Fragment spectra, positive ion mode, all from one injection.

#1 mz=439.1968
97.0749/14 C5H9N2+
98.0595/102 C5H8NO+
99.0627/9
103.0537/10 C8H7+
107.0481/18 C7H7O+
114.1021/35 C5H12N3+
115.0854/18 C5H11N2O+
120.0564/10 C8H8O+•
121.0281/15 C7H5O2+
143.0484/23 C10H7O+
157.1087/30 C6H13N4O+
171.0439/36 C11H7O2+
176.1055/17 C11H14NO+
181.0642/12 C13H9O+
191.0837/11
195.0817/9
207.0808/14
219.0801/47 C16H11O+
235.0761/26
237.0911/17 C16H13O2+
247.0764/42
263.0688/22 C17H11O3+
265.0854/53 C17H13O3+
283.0966/14
291.0653/24
404.1591/30 C23H22N3O4+ (H2O + NH3 lost)
421.1859/20 C23H25N4O4+ (H2O lost)
439.1964/1000 C23H27N4O5+ precursor
Annotation?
Likely formula C23H26N4O5 ([M+H]+, ion C23H27N4O5+). Confidence 0.81. RT 152 s.
Possible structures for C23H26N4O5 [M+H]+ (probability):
- NC(N)=NCCCCNC(=O)C1c2cc(C=CC(=O)O)ccc2OC1c1ccc(O)cc1 0.38
- NC(N)=NCCCCNC(=O)C=Cc1ccc2c(c1)C(C(=O)O)C(c1ccc(O)cc1)O2 0.07
- N=C(N)NCCCCNC(=O)C1C(=Cc2ccc(O)cc2)C(=O)OC1c1ccc(O)cc1 (in silico) 0.03
- not listed 0.52

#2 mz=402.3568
115.0357/28
117.9589/27
139.8875/21
158.9643/60
176.9806/25
283.2623/1000 C18H35O2+
284.2660/171
284.9490/63
285.2672/51
286.9430/51
303.1934/28
402.3562/975 C23H48NO4+ precursor
What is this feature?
Tentative composition C23H48NO4+. Confidence 0.65. RT 372 s.

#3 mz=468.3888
97.1004/57 C7H13+
117.0921/38
120.9860/45
127.1473/48 C9H19+
133.0854/782
134.0882/83
158.9636/196
161.1179/41
169.1945/105 C12H25+
177.1116/277
195.1227/50 C8H19O5+
213.2205/60 C14H29O+
221.1364/64
239.1470/44
257.2478/152
258.2532/39
283.1738/433 C12H27O7+
284.1762/80
284.9461/43
301.2757/100
302.2783/54
311.2971/38
368.3510/37
407.3344/57 C22H47O6+ (C2H7NO lost)
451.3619/1000 C24H51O7+ (NH3 lost)
452.3641/318
453.3669/44
468.3870/94 C24H54NO7+ precursor
Which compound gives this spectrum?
Tentatively Hexaethylene glycol monododecyl ether, CCCCCCCCCCCCOCCOCCOCCOCCOCCOCCO or a related isomer (C24H50O7, [M+NH4]+). Class: Organooxygen compounds. Confidence 0.67. RT 461 s.
Possible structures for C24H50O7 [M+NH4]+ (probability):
- Hexaethylene glycol monododecyl ether, CCCCCCCCCCCCOCCOCCOCCOCCOCCOCCO 0.67
- not listed 0.33

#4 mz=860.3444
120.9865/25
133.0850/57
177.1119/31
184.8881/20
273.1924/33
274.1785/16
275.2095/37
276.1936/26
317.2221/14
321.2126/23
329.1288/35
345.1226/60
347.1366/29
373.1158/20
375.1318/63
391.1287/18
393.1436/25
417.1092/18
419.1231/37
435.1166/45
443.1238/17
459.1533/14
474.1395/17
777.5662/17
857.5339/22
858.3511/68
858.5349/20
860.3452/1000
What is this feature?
Not annotated. RT 466 s.

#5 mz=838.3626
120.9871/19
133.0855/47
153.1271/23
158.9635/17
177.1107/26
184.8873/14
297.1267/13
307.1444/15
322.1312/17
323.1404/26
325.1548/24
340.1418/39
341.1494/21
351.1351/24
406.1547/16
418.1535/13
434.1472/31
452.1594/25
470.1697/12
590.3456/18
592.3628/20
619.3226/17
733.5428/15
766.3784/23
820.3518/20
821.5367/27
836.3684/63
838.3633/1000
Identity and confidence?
Precursor loses H2O to 820.3518. RT 468 s.

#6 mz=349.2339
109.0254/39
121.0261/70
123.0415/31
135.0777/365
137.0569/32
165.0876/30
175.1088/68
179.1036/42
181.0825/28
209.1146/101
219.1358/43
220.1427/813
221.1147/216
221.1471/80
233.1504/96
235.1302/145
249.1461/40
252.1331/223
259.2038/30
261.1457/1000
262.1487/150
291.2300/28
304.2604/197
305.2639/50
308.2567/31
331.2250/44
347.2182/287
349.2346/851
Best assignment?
Ranked ion formulas (unconfirmed): C19H34NaO4+, score 0.23. RT 476 s.

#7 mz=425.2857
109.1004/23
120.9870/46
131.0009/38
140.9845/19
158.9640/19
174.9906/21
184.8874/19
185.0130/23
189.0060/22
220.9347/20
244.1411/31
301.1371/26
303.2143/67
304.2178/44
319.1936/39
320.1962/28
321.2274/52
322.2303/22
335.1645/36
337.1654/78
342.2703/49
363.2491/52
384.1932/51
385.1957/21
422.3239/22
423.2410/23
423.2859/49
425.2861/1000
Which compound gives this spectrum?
Tentative composition C22H42NaO6+. RT 520 s.

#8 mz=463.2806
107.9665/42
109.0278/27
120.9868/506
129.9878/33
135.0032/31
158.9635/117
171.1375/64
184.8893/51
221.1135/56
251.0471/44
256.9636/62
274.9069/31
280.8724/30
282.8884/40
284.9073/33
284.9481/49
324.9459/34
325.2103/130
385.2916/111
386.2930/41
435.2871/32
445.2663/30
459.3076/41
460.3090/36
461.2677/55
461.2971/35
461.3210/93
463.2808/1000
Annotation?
Not annotated. RT 529 s.

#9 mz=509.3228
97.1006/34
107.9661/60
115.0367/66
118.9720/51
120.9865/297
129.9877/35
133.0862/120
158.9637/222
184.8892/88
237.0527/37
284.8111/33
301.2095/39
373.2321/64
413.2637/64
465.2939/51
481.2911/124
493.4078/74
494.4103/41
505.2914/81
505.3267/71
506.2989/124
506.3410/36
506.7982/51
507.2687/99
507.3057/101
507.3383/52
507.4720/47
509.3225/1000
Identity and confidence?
Precursor loses C2H4 to 481.2911. RT 548 s.

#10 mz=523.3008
107.9659/8
120.9870/142
121.9879/11
158.9646/25
162.9067/14
184.8892/48
185.8879/9
252.8752/9
256.9627/12
286.9712/18
287.9762/9
316.9833/25
318.9321/10
320.8641/9
355.2237/52 C21H32NaO3+
356.2255/16
381.2962/46
382.3002/10
418.2809/9
432.2987/17
463.2809/416 C28H40NaO4+ (C2H4O2 lost)
464.2840/120
465.2928/31
519.3455/12
520.3110/11
521.3187/23
521.3438/27
523.3016/1000 C30H44NaO6+ precursor
What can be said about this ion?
Likely formula C30H44O6 ([M+Na]+, ion C30H44NaO6+). Confidence 0.89. RT 563 s.

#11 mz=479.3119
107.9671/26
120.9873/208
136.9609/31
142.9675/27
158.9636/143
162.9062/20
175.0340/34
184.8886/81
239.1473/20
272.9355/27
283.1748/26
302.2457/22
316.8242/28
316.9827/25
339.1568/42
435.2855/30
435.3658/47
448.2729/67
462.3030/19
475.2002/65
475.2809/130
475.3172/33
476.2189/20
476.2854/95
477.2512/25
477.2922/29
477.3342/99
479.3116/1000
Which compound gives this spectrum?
Not annotated. RT 567 s.

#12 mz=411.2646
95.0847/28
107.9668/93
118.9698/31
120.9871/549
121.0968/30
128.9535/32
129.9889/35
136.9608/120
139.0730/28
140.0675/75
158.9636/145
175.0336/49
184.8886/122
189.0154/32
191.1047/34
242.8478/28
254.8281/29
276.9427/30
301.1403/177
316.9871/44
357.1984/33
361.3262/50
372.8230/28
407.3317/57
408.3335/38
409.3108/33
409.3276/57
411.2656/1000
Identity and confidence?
No annotation. RT 581 s.

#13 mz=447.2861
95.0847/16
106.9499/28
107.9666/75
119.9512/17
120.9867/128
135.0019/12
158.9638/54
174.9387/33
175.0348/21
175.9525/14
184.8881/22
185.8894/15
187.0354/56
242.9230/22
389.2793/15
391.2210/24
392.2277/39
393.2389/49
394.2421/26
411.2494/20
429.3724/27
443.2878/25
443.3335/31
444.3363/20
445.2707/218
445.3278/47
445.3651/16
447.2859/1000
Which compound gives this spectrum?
No annotation. RT 582 s.

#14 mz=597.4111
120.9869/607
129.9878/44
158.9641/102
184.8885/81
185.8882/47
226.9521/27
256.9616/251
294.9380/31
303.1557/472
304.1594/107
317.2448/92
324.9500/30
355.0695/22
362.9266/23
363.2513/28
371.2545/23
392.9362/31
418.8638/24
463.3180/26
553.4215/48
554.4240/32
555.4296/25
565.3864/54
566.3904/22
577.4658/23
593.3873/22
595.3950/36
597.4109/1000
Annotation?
Tentative composition C35H58NaO6+. RT 591 s.

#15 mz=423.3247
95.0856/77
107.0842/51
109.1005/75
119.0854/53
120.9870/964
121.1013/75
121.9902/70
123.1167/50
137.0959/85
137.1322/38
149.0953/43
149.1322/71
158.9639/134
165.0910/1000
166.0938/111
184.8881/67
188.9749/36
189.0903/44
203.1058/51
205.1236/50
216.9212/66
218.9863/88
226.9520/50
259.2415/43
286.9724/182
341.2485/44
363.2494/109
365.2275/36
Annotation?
Tentative composition C29H43O2+. Some main peaks are unassigned, so the spectrum may be mixed. RT 594 s.

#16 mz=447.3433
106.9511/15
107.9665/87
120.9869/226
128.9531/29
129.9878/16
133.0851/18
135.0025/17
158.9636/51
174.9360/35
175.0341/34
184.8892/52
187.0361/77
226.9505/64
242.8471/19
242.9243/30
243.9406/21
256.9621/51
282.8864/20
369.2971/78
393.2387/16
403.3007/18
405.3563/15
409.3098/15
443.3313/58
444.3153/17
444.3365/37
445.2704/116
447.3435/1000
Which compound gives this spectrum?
Precursor loses C6H6 to 369.2971. RT 598 s.

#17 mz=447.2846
106.9501/21
107.9663/23
120.9869/76
174.9373/21
187.0362/1000 C9H8NaO3+
188.0393/89
242.9254/21
443.3317/35
445.2702/135
447.2860/761 C28H40NaO3+ precursor
What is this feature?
Likely formula C28H40O3 ([M+Na]+, ion C28H40NaO3+). This scan alone may not settle the call. Confidence 0.85. RT 614 s.

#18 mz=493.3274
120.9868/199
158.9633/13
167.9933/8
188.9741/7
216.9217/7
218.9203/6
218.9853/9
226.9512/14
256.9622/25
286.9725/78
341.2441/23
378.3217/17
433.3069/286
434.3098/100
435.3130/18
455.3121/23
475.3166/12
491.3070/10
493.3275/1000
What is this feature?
Tentative composition C30H46NaO4+. RT 638 s.

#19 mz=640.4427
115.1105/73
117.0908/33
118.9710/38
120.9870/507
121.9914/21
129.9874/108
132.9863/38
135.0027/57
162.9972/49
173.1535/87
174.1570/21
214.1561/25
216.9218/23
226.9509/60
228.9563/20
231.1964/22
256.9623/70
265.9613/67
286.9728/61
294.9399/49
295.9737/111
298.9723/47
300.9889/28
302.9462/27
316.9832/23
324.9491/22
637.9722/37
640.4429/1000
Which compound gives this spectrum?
No confident match or formula. RT 656 s.

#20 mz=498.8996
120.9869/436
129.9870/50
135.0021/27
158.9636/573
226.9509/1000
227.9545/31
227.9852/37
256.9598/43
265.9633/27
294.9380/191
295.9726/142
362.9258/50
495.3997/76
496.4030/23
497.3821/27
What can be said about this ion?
Likely inorganic or metal-containing ion. Confidence 0.80. RT 658 s.

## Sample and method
Source given for the study: culture-fungus
MS platform: maXis
Preparation in this study: Rice solid-medium fermentation, methanol extraction, vacuum liquid chromatography with hexane-dichloromethane-methanol gradient; LC-MS on maXis QTOF.
Material: fungal culture extract on rice medium
Method: maXis QTOF LC-MS
Medium: rice
Dataset: Deep Sea Marine Fungus VLC Fractions
Repository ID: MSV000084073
